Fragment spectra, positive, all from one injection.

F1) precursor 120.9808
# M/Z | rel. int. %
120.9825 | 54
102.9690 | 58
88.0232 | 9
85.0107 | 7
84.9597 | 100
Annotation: Likely inorganic or metal-containing ion. This scan alone may not settle the call. (p = 0.76). RT 5.4 min.

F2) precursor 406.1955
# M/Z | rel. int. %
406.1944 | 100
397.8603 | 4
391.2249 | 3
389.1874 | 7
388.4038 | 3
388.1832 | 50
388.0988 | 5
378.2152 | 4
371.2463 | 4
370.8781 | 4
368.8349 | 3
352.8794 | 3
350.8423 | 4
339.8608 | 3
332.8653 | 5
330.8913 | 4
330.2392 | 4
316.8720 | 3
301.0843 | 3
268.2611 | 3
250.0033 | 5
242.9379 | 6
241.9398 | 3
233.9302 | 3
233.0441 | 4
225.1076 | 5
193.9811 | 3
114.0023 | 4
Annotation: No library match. Ranked ion formulas (unconfirmed): C21H26F2N3O3+ 0.19. Losses from the precursor: H2O to 388.1832. RT 5.6 min.

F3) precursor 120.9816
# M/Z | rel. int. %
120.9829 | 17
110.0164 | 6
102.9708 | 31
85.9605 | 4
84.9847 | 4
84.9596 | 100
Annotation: Likely inorganic or metal-containing ion. (p = 0.80). RT 5.7 min.

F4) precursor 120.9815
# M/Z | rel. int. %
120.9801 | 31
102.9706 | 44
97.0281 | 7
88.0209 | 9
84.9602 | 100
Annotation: Likely inorganic or metal-containing ion. This scan alone may not settle the call. (p = 0.77). RT 5.5 min.

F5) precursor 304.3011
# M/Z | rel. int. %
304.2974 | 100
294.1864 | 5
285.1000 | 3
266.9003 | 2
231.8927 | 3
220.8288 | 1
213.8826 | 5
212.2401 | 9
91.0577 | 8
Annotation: Best ion formula, uncertain: C21H38N+. RT 5.7 min.

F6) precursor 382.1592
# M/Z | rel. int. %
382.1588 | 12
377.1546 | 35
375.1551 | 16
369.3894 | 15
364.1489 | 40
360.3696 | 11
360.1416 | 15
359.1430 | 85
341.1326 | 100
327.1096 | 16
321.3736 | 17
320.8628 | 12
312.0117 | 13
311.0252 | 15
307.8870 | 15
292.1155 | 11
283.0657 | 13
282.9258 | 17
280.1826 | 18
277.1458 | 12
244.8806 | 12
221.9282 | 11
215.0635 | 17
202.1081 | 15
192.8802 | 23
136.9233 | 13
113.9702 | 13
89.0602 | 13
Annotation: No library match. No confident formula. Losses from the precursor: H2O to 364.1489. RT 5.5 min.

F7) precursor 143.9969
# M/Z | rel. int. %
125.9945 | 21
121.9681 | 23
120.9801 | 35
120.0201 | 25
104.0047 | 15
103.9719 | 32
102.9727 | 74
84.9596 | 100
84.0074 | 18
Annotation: Likely inorganic or metal-containing ion. (p = 0.80). RT 5.5 min.

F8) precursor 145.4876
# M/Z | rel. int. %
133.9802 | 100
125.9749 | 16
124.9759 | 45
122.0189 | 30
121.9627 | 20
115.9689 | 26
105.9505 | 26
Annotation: Likely inorganic or metal-containing ion. This scan alone may not settle the call. (p = 0.76). RT 5.5 min.

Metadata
Organism or sample type: Homo sapiens
Instrument: maXis
This injection: material: facial skin swab; clinical group: healthy; extract: ethanol-water 1:1; method: C18 reverse phase, ESI positive, maXis
Project: Shiseido skin samples
Keywords: skin, beauty products
Accession: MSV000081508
